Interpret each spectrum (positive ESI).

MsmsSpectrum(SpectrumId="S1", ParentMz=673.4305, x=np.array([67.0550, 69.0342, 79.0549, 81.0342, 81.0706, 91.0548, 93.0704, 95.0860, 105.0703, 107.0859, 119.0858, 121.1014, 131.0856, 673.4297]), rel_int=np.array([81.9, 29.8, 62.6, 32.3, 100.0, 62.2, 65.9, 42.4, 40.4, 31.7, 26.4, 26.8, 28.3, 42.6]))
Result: Small ions: 131.0856 C10H11+, 121.1014 C9H13+, 119.0858 C9H11+, 107.0859 C8H11+, 105.0703 C8H9+, 95.0860 C7H11+, 93.0704 C7H9+, 91.0548 C7H7+. No confident formula. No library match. Collision energy 27.5.

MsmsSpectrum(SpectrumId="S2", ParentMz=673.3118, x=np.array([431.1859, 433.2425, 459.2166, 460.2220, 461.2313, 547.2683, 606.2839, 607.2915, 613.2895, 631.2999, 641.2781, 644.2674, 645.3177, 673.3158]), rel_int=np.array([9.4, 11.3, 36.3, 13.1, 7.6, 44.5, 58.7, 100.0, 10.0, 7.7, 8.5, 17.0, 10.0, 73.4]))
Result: Tentative formulas, best first: C38H45N2O9+ (score 0.23, explains 83%). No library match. Collision energy 27.5.

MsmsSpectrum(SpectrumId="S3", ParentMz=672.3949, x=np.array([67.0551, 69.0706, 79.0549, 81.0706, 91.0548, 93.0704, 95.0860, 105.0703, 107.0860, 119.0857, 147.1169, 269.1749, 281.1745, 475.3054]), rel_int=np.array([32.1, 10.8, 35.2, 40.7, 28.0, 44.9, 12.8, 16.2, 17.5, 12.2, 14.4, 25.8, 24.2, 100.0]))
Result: Ion C34H58NO12+, likely [M+NH4]+ of C34H54O12; structure open. Collision energy 27.5.
Peak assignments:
- 67.0551: C5H7+
- 69.0706: C5H9+
- 79.0549: C6H7+
- 81.0706: C6H9+
- 91.0548: C7H7+
- 93.0704: C7H9+
- 95.0860: C7H11+
- 105.0703: C8H9+
- 107.0860: C8H11+
- 119.0857: C9H11+
- 147.1169: C11H15+
- 269.1749: C15H25O4+
- 281.1745: C16H25O4+
- 475.3054: C28H43O6+

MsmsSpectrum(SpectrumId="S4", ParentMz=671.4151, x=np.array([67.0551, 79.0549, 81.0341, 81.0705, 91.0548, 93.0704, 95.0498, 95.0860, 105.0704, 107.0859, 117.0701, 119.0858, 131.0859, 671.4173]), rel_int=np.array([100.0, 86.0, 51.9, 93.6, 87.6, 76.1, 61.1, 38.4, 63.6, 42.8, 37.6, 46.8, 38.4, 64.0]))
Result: Small ions: 131.0859 C10H11+, 119.0858 C9H11+, 117.0701 C9H9+, 107.0859 C8H11+, 105.0704 C8H9+, 95.0860 C7H11+, 95.0498 C6H7O+, 93.0704 C7H9+, 91.0548 C7H7+. No confident formula. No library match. Collision energy 27.5.

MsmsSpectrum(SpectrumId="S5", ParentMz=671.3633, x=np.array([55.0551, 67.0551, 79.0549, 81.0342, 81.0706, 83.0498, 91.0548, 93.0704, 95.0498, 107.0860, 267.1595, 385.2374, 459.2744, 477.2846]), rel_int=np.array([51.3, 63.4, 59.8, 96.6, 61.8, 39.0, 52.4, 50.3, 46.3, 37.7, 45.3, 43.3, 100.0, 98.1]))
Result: Ion C34H55O13+, likely [M+H]+ of C34H54O13; structure open. Collision energy 27.5.
Peak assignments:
- 55.0551: C4H7+
- 67.0551: C5H7+
- 79.0549: C6H7+
- 81.0342: C5H5O+
- 81.0706: C6H9+
- 83.0498: C5H7O+
- 91.0548: C7H7+
- 93.0704: C7H9+
- 95.0498: C6H7O+
- 107.0860: C8H11+
- 267.1595: C15H23O4+
- 385.2374: C24H33O4+
- 459.2744: C27H39O6+
- 477.2846: C27H41O7+

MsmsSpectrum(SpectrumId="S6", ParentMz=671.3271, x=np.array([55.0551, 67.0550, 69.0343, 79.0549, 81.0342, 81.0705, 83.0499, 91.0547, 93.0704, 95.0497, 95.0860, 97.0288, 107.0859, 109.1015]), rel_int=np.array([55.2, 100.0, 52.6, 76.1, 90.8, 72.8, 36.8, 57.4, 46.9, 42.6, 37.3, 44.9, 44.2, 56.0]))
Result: Tentative composition C33H51O14+. Collision energy 27.5.
Peak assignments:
- 55.0551: C4H7+
- 67.0550: C5H7+
- 69.0343: C4H5O+
- 79.0549: C6H7+
- 81.0342: C5H5O+
- 81.0705: C6H9+
- 83.0499: C5H7O+
- 91.0547: C7H7+
- 93.0704: C7H9+
- 95.0497: C6H7O+
- 95.0860: C7H11+
- 97.0288: C5H5O2+
- 107.0859: C8H11+
- 109.1015: C8H13+

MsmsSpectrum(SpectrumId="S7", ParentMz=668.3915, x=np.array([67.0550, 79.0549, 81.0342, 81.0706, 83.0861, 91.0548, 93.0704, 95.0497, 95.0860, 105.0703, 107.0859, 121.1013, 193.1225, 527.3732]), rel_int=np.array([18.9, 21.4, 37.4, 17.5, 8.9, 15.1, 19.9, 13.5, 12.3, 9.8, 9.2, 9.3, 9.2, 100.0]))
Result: Mass differences fit C2H8NO4P to 527.3732. Small ions: 121.1013 C9H13+, 107.0859 C8H11+, 105.0703 C8H9+, 95.0860 C7H11+, 95.0497 C6H7O+, 93.0704 C7H9+, 91.0548 C7H7+. Tentative formulas, best first: C35H59NO9P+ (score 0.20, explains 78%). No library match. Collision energy 27.5.

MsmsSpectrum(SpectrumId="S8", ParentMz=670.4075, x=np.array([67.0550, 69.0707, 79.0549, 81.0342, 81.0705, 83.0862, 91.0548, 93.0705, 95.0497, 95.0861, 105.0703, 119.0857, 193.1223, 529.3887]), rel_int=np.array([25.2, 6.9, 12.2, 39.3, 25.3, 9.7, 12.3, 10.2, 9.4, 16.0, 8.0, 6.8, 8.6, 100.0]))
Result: Mass differences fit C2H8NO4P to 529.3887. Small ions: 119.0857 C9H11+, 105.0703 C8H9+, 95.0861 C7H11+, 95.0497 C6H7O+, 93.0705 C7H9+, 91.0548 C7H7+. Tentative formulas, best first: C35H61NO9P+ (score 0.41, explains 74%). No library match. Collision energy 27.5.

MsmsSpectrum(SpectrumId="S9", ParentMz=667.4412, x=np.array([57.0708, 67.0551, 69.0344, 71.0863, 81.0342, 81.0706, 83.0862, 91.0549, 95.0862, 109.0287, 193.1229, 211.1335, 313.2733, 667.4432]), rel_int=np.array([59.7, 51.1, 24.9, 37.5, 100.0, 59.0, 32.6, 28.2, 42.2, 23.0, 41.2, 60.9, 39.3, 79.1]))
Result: Small ions: 109.0287 C6H5O2+. No confident formula. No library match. Collision energy 27.5.

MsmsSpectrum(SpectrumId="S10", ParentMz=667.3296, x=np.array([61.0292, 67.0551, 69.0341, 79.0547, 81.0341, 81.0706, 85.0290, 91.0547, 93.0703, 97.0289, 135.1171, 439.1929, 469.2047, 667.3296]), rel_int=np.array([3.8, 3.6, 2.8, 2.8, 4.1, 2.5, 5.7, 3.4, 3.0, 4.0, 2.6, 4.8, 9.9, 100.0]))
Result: Ion C32H52NaO13+, likely [M+Na]+ of C32H52O13; structure open. Collision energy 27.5.
Peak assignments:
- 61.0292: C2H5O2+
- 67.0551: C5H7+
- 69.0341: C4H5O+
- 79.0547: C6H7+
- 81.0341: C5H5O+
- 81.0706: C6H9+
- 85.0290: C4H5O2+
- 91.0547: C7H7+
- 93.0703: C7H9+
- 97.0289: C5H5O2+
- 135.1171: C10H15+
- 439.1929: C20H32NaO9+
- 469.2047: C21H34NaO10+
- 667.3296: C32H52NaO13+ (precursor)

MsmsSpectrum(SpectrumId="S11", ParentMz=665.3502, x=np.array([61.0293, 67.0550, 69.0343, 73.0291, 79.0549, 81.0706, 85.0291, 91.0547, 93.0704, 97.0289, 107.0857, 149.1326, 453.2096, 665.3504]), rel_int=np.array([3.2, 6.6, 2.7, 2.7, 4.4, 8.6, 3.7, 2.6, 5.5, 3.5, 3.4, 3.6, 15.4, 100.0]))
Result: Ion C33H54NaO12+, likely [M+Na]+ of C33H54O12; structure open. Collision energy 27.5.
Peak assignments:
- 61.0293: C2H5O2+
- 67.0550: C5H7+
- 69.0343: C4H5O+
- 73.0291: C3H5O2+
- 79.0549: C6H7+
- 81.0706: C6H9+
- 85.0291: C4H5O2+
- 91.0547: C7H7+
- 93.0704: C7H9+
- 97.0289: C5H5O2+
- 107.0857: C8H11+
- 149.1326: C11H17+
- 453.2096: C21H34NaO9+
- 665.3504: C33H54NaO12+ (precursor)

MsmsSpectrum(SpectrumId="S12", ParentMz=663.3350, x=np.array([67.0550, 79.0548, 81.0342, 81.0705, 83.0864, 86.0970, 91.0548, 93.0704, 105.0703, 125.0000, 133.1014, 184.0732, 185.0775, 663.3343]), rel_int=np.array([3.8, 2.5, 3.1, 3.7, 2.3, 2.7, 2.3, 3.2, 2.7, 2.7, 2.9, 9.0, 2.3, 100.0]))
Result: Small ions: 133.1014 C10H13+, 105.0703 C8H9+, 93.0704 C7H9+, 91.0548 C7H7+, 86.0970 C5H12N+, 79.0548 C6H7+. No confident formula. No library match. Collision energy 27.5.

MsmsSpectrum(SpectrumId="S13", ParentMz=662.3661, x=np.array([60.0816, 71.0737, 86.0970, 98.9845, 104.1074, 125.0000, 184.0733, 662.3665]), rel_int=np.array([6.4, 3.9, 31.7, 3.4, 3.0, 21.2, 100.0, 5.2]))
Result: Small ions: 86.0970 C5H12N+. Tentative formulas, best first: C32H57NO11P+ (score 0.49, explains 82%); C37H53NNaO8+ (score 0.29, explains 82%). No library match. Collision energy 27.5.

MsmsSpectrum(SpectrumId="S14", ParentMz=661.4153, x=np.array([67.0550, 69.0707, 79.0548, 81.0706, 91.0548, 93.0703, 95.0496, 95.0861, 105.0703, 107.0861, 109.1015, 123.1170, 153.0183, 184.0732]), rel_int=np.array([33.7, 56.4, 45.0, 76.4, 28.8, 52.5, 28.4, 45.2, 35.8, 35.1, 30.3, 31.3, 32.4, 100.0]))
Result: Small ions: 123.1170 C9H15+, 109.1015 C8H13+, 107.0861 C8H11+, 105.0703 C8H9+, 95.0861 C7H11+, 95.0496 C6H7O+, 93.0703 C7H9+, 91.0548 C7H7+, 79.0548 C6H7+. No confident formula. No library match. Collision energy 27.5.

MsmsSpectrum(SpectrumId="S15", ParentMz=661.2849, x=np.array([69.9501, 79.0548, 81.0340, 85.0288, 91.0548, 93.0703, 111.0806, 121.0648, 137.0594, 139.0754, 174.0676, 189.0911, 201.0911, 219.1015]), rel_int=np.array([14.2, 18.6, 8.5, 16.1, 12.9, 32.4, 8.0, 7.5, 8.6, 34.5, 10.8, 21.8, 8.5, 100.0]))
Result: Tentative composition C34H45O13+. Collision energy 27.5.
Peak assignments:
- 79.0548: C6H7+
- 81.0340: C5H5O+
- 85.0288: C4H5O2+
- 91.0548: C7H7+
- 93.0703: C7H9+
- 111.0806: C7H11O+
- 121.0648: C8H9O+
- 137.0594: C8H9O2+
- 139.0754: C8H11O2+
- 174.0676: C11H10O2+•
- 189.0911: C12H13O2+
- 201.0911: C13H13O2+
- 219.1015: C13H15O3+

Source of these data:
Study organism: Triadica sebifera
Mass spectrometer: Q Exactive
Dataset: Reference metabolome of Triadica sebifera, several tissues, redundant spectra removed
